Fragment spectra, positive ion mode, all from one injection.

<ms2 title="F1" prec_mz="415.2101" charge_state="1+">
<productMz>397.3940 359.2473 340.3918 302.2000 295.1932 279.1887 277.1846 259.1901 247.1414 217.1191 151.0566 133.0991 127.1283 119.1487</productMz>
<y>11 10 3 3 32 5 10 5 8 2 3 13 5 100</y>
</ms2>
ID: Ion formula probably C24H31O6+. This scan alone may not settle the call. Some main peaks are unassigned, so the spectrum may be mixed. Eluted at 696 s.

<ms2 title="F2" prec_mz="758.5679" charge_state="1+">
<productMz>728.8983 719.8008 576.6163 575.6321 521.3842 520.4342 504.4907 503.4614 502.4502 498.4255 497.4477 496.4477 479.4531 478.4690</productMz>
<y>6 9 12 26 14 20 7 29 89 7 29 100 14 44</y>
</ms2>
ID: Ion formula probably C42H81NO8P+. This scan alone may not settle the call. (p = 0.75). Eluted at 697 s.

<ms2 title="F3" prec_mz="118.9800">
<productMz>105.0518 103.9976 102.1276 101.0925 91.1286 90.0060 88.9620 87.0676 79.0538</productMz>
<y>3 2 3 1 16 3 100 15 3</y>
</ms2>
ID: Reads as inorganic or metal-containing ion. This scan alone may not settle the call. (p = 0.78). Eluted at 693 s.

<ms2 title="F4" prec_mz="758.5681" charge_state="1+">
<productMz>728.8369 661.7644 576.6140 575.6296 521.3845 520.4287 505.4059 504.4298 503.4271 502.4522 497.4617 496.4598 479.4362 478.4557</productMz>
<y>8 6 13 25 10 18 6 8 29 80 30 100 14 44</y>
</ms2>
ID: Ion formula probably C42H81NO8P+. This scan alone may not settle the call. (p = 0.76). Eluted at 699 s.

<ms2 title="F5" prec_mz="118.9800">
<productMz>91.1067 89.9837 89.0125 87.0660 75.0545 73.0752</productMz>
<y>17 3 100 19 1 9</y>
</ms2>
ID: Reads as inorganic or metal-containing ion. This scan alone may not settle the call. (p = 0.78). Eluted at 697 s.

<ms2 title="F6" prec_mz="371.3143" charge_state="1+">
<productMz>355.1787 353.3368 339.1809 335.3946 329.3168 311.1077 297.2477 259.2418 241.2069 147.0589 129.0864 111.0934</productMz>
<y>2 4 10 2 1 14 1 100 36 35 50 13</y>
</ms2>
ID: Ion formula probably C22H43O4+. This scan alone may not settle the call. Some main peaks are unassigned, so the spectrum may be mixed. Eluted at 701 s.

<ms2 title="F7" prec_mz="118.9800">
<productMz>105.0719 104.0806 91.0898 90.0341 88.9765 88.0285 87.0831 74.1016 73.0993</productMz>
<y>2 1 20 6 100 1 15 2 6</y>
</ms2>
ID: Reads as inorganic or metal-containing ion. This scan alone may not settle the call. (p = 0.78). Eluted at 696 s.

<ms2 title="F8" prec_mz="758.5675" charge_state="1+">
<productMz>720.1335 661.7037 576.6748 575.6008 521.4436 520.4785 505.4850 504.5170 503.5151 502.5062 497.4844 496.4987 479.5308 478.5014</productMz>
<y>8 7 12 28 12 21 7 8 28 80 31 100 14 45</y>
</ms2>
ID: Ion formula probably C42H81NO8P+. This scan alone may not settle the call. (p = 0.72). Eluted at 701 s.

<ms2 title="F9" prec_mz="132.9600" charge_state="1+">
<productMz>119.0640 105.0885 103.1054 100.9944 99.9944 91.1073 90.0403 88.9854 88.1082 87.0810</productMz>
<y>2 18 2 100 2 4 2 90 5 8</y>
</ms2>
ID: Reads as inorganic or metal-containing ion. This scan alone may not settle the call. (p = 0.78). Eluted at 702 s.

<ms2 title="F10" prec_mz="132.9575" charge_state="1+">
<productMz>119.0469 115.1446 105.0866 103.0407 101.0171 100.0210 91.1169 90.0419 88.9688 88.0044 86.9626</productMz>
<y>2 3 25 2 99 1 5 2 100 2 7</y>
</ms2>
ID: Reads as inorganic or metal-containing ion. This scan alone may not settle the call. (p = 0.73). Eluted at 696 s.

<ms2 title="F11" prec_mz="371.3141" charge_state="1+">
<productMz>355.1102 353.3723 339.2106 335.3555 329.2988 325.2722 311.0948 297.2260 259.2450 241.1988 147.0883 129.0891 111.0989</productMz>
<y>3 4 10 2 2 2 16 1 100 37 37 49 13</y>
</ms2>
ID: Ion formula probably C22H43O4+. This scan alone may not settle the call. Some main peaks are unassigned, so the spectrum may be mixed. Eluted at 702 s.

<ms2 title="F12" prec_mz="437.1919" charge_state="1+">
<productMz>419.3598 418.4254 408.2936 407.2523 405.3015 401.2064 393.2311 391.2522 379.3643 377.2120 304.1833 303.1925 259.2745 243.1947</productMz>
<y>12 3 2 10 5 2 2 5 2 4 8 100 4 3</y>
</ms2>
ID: Ion formula probably C24H30NaO6+. Another ion of the same compound would help confirm this. Eluted at 694 s.

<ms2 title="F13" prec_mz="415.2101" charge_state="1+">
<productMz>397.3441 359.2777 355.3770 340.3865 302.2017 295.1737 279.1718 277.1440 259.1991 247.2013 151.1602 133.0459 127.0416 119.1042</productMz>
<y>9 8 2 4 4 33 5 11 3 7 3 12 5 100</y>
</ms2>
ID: Ion formula probably C24H31O6+. This scan alone may not settle the call. Some main peaks are unassigned, so the spectrum may be mixed. Eluted at 694 s.

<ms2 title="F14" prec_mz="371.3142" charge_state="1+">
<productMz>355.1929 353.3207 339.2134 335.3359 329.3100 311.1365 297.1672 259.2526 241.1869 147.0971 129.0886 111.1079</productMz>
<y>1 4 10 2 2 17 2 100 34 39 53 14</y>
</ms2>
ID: Ion formula probably C22H43O4+. This scan alone may not settle the call. Some main peaks are unassigned, so the spectrum may be mixed. Eluted at 699 s.

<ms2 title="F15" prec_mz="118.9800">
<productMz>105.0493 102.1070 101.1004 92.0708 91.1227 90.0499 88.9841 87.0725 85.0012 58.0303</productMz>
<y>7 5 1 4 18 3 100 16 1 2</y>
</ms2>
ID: Reads as inorganic or metal-containing ion. This scan alone may not settle the call. (p = 0.78). Eluted at 698 s.

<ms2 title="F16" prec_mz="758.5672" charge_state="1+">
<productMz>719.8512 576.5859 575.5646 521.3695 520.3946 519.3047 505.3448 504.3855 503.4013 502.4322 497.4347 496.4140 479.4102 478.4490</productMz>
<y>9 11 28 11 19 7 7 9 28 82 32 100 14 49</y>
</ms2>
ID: Ion formula probably C42H81NO8P+. This scan alone may not settle the call. (p = 0.75). Eluted at 702 s.

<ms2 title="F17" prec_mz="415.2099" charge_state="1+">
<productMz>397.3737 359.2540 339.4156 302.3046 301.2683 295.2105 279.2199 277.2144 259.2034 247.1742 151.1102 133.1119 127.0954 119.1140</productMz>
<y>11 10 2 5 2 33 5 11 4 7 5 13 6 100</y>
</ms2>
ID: Ion formula probably C24H31O6+. This scan alone may not settle the call. Some main peaks are unassigned, so the spectrum may be mixed. Eluted at 695 s.

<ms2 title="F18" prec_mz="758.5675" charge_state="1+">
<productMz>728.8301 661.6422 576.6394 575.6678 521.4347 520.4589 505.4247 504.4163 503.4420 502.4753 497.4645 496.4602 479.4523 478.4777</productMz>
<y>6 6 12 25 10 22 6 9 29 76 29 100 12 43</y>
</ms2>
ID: Ion formula probably C42H81NO8P+. This scan alone may not settle the call. (p = 0.76). Eluted at 700 s.

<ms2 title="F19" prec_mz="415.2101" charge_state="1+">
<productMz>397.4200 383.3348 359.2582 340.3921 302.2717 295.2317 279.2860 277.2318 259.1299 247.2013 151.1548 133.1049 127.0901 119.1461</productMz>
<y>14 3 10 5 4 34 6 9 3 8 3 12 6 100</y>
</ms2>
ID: Ion formula probably C24H31O6+. This scan alone may not settle the call. Some main peaks are unassigned, so the spectrum may be mixed. Eluted at 697 s.

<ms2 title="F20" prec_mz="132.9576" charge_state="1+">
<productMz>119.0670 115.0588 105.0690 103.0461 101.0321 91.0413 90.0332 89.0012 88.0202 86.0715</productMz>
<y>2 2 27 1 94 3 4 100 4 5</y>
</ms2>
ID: Reads as inorganic or metal-containing ion. This scan alone may not settle the call. (p = 0.70). Eluted at 694 s.

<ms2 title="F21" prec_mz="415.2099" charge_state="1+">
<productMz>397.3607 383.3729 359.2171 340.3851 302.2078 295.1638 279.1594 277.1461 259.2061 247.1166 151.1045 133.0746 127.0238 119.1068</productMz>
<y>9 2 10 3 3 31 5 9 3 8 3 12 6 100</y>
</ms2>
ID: Ion formula probably C24H31O6+. This scan alone may not settle the call. (p = 0.75). Eluted at 695 s.

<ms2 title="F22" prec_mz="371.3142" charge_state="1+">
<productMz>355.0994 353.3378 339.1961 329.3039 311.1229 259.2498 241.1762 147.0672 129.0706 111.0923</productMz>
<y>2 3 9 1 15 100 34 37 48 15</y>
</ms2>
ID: Ion formula probably C22H43O4+. This scan alone may not settle the call. Some main peaks are unassigned, so the spectrum may be mixed. Eluted at 700 s.

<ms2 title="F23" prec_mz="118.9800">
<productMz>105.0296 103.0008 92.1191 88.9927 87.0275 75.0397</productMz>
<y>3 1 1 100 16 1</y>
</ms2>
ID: Reads as inorganic or metal-containing ion. This scan alone may not settle the call. (p = 0.78). Eluted at 694 s.

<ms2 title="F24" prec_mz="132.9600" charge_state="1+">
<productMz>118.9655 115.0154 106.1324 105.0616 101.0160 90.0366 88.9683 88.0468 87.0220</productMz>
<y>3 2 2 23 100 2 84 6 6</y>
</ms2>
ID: Reads as inorganic or metal-containing ion. This scan alone may not settle the call. (p = 0.78). Eluted at 701 s.

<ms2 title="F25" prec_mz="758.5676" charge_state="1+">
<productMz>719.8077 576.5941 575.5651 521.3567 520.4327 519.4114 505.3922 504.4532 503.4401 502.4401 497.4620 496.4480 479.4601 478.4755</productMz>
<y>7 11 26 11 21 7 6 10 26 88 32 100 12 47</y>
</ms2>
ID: Ion formula probably C42H81NO8P+. This scan alone may not settle the call. (p = 0.76). Eluted at 699 s.

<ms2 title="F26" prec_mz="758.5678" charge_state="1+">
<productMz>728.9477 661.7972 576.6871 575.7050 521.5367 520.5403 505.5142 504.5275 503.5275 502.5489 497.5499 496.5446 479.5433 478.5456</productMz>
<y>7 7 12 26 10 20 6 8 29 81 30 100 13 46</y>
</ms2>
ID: Ion formula probably C42H81NO8P+. This scan alone may not settle the call. (p = 0.78). Eluted at 698 s.

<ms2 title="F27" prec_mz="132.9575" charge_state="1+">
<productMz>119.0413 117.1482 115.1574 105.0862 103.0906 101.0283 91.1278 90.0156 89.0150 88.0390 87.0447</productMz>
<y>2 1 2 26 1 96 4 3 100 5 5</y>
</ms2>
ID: Reads as inorganic or metal-containing ion. This scan alone may not settle the call. (p = 0.67). Eluted at 695 s.

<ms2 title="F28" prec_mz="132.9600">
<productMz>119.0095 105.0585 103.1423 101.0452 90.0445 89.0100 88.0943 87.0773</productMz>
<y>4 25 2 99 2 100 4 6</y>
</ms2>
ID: Reads as inorganic or metal-containing ion. This scan alone may not settle the call. (p = 0.78). Eluted at 698 s.

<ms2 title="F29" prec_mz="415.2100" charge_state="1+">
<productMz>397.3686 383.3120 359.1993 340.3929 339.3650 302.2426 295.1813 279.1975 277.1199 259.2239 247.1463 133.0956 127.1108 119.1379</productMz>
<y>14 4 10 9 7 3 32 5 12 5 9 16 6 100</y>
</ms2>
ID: Ion formula probably C24H31O6+. This scan alone may not settle the call. Some main peaks are unassigned, so the spectrum may be mixed. Eluted at 698 s.

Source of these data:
Organism or sample type: Homo sapiens
Mass spectrometer: LTQ Orbitrap Velos (Thermo Scientific)
Material: maternal plasma
Data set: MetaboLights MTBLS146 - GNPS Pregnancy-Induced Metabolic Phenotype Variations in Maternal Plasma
Keywords: Homo sapiens
Repository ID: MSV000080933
